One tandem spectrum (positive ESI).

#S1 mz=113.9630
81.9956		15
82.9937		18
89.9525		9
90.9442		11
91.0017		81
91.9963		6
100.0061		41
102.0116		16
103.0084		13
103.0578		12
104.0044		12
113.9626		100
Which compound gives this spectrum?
Likely inorganic or metal-containing ion. This scan alone may not settle the call. (p = 0.62). Retention 7.1 min.

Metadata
Sample origin: Citrus sinensis
Acquired on: maXis 4G
Sample metadata: extract: ethanol; strain: Valencia orange; material: leaf
Project: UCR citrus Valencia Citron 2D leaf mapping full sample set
